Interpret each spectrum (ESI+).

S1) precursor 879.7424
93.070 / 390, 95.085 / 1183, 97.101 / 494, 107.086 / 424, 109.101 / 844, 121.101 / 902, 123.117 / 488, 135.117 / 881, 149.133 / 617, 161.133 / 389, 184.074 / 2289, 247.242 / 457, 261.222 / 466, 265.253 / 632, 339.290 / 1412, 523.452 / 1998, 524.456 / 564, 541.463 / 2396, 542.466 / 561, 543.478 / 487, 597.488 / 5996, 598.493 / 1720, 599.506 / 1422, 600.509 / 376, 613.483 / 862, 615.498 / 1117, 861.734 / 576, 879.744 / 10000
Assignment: Low-mass fragments fit 161.133 C12H17+, 149.133 C11H17+, 135.117 C10H15+, 123.117 C9H15+, 121.101 C9H13+, 109.101 C8H13+, 107.086 C8H11+, 97.101 C7H13+, 95.085 C7H11+, 93.070 C7H9+. No confident formula. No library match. It comes off at 24.7 min.

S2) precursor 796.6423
91.054 / 202, 93.070 / 364, 95.085 / 619 = C7H11+, 105.070 / 288, 107.085 / 319, 109.101 / 425 = C8H13+, 119.085 / 529 = C9H11+, 121.101 / 561 = C9H13+, 123.117 / 255, 133.101 / 207, 135.117 / 418 = C10H15+, 149.132 / 249, 159.117 / 235, 161.132 / 10000 = C12H17+, 163.148 / 333, 184.073 / 366, 239.237 / 400 = C16H31O+, 243.211 / 327, 261.221 / 684 = C18H29O+, 263.164 / 263, 313.274 / 656 = C19H37O3+, 499.378 / 259, 501.394 / 3097 = C32H53O4+, 523.378 / 2818 = C34H51O4+, 525.393 / 443 = C34H53O4+, 573.487 / 7464 = C37H65O4+, 745.509 / 304
Assignment: Best ion formula, uncertain: C50H86NO6+. It comes off at 24.8 min.

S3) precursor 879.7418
95.085 / 1011 = C7H11+, 97.101 / 393 = C7H13+, 107.085 / 394 = C8H11+, 109.101 / 776 = C8H13+, 121.101 / 939 = C9H13+, 123.117 / 414 = C9H15+, 133.101 / 401 = C10H13+, 135.117 / 759 = C10H15+, 147.117 / 419 = C11H15+, 149.133 / 467 = C11H17+, 161.132 / 481 = C12H17+, 163.148 / 328 = C12H19+, 184.073 / 432, 247.242 / 359 = C18H31+, 259.206 / 772 = C18H27O+, 261.221 / 325 = C18H29O+, 265.253 / 624 = C18H33O+, 339.289 / 1377 = C21H39O3+, 505.439 / 325 = C36H57O+, 523.451 / 1740 = C36H59O2+, 541.462 / 1937 = C36H61O3+, 595.472 / 473 = C39H63O4+, 597.488 / 5137 = C39H65O4+, 599.505 / 718 = C39H67O4+, 613.482 / 787 = C39H65O5+, 615.498 / 872 = C39H67O5+, 861.734 / 643 = C57H97O5+ (H2O lost), 879.743 / 10000 = precursor
Assignment: Likely formula C57H98O6 ([M+H]+, ion C57H99O6+). It comes off at 24.9 min.

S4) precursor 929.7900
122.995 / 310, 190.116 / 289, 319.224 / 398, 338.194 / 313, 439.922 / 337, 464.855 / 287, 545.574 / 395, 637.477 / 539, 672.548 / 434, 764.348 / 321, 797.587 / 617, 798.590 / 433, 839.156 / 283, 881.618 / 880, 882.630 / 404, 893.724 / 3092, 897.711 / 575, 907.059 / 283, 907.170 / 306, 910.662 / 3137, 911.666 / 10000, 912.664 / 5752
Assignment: The ion is C57H105N2O7+. Another ion of the same compound would help confirm this. It comes off at 25.1 min.

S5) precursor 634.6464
95.085 / 245, 252.269 / 1478 = C17H34N+, 253.273 / 1302, 254.276 / 207, 264.269 / 10000 = C18H34N+, 265.272 / 9697, 266.284 / 4749 = C18H36N+, 267.288 / 348, 268.300 / 280, 282.280 / 2549 = C18H36NO+, 283.283 / 2491, 284.296 / 875 = C18H38NO+, 368.390 / 2140 = C24H50NO+, 369.393 / 626, 615.628 / 517, 616.640 / 3193 = C42H82NO+ (H2O lost), 617.644 / 531, 634.649 / 384 = precursor
Assignment: Best ion formula, uncertain: C42H84NO2+. It comes off at 25.1 min.
Chance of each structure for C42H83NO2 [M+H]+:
N-[(E,2S,3R)-3-hydroxyoctadec-4-en-2-yl]tetracosanamide, CCCCCCCCCCCCCC=CC(O)C(C)NC(=O)CCCCCCCCCCCCCCCCCCCCCCC: 0.12
CCCCCCCCCCCCCC=CC(O)CCNC(=O)CCCCCCCCCCCCCCCCCCCCCCC (in silico): 0.05
CCCCCCCCCCCCCC=CCC(CO)NC(=O)CCCCCCCCCCCCCCCCCCCCCCC (in silico): 0.03
other: 0.80

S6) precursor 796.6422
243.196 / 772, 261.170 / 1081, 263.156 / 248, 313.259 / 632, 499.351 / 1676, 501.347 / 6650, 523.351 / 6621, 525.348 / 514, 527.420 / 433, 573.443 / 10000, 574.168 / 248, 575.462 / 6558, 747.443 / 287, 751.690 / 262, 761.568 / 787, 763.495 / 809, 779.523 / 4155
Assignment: Best ion formula, uncertain: C50H86NO6+. A better scan would help confirm this. It comes off at 25.0 min.

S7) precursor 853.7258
94.860 / 635, 95.085 / 807 = C7H11+, 97.101 / 262, 109.101 / 608 = C8H13+, 121.101 / 296 = C9H13+, 123.117 / 392 = C9H15+, 135.117 / 301 = C10H15+, 147.117 / 266, 149.133 / 284 = C11H17+, 175.148 / 269, 239.237 / 375 = C16H31O+, 259.206 / 315 = C18H27O+, 261.221 / 297 = C18H29O+, 313.274 / 1620 = C19H37O3+, 505.441 / 403 = C36H57O+, 523.451 / 2189 = C36H59O2+, 524.455 / 376, 541.462 / 2581 = C36H61O3+, 542.465 / 398, 557.458 / 284 = C36H61O4+, 579.479 / 287 = C39H63O3+, 597.488 / 6875 = C39H65O4+, 598.493 / 1438, 613.482 / 819 = C39H65O5+, 615.498 / 985 = C39H67O5+, 741.642 / 267, 835.718 / 532 = C55H95O5+ (H2O lost), 853.729 / 10000 = precursor
Assignment: Best ion formula, uncertain: C55H97O6+. It comes off at 24.8 min.

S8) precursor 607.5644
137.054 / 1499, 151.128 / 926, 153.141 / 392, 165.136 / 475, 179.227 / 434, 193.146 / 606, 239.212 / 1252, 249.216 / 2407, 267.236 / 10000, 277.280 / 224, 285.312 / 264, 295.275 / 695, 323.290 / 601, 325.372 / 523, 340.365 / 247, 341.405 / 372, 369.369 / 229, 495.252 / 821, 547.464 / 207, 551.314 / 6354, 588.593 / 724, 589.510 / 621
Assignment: The ion is C39H75O4+. A better scan would help confirm this. Much of the strong signal is not assigned to this ion. It comes off at 24.9 min.

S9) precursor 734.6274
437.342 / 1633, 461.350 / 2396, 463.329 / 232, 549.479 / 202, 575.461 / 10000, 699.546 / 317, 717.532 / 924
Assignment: The ion is C45H84NO6+. A better scan would help confirm this. Much of the strong signal is not assigned to this ion. It comes off at 24.9 min.

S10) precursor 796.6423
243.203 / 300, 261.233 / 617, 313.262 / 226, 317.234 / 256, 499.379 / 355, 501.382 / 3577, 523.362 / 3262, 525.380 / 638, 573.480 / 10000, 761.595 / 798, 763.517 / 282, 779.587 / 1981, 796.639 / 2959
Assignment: Best ion formula, uncertain: C50H86NO6+. It comes off at 24.8 min.

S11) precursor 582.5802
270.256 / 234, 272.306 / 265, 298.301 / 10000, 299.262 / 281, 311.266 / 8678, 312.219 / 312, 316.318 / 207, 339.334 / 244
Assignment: The ion is C37H76NO3+. A better scan would help confirm this. Much of the strong signal is not assigned to this ion. It comes off at 24.8 min.

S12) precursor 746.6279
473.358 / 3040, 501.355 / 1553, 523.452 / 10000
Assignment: The ion is C46H84NO6+. A better scan would help confirm this. Much of the strong signal is not assigned to this ion. It comes off at 25.2 min.

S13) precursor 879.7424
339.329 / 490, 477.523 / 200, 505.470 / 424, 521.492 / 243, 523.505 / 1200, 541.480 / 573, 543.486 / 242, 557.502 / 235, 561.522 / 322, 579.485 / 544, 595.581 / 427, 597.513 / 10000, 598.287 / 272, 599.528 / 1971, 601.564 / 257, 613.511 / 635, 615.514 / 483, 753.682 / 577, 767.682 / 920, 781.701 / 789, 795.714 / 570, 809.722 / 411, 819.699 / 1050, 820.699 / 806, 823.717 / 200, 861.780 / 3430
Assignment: Best ion formula, uncertain: C57H99O6+. It comes off at 24.8 min.

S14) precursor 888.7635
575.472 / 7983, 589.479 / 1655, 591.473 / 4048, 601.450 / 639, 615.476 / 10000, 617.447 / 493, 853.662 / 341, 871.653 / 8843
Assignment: The ion is C55H102NO7+. A better scan would help confirm this. Much of the strong signal is not assigned to this ion. It comes off at 25.1 min.

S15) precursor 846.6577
91.054 / 458 = C7H7+, 93.070 / 251, 95.085 / 412 = C7H11+, 105.070 / 501 = C8H9+, 107.085 / 203, 109.101 / 320, 117.070 / 359, 119.086 / 783 = C9H11+, 131.086 / 407 = C10H11+, 133.101 / 248, 145.101 / 270, 159.117 / 247, 161.133 / 10000 = C12H17+, 184.074 / 388, 201.164 / 215, 239.237 / 275, 313.274 / 427 = C19H37O3+, 501.394 / 3169 = C32H53O4+, 573.395 / 995 = C38H53O4+, 623.504 / 2367 = C41H67O4+
Assignment: Best ion formula, uncertain: C54H88NO6+. It comes off at 24.9 min.

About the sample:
Organism: Homo sapiens
Study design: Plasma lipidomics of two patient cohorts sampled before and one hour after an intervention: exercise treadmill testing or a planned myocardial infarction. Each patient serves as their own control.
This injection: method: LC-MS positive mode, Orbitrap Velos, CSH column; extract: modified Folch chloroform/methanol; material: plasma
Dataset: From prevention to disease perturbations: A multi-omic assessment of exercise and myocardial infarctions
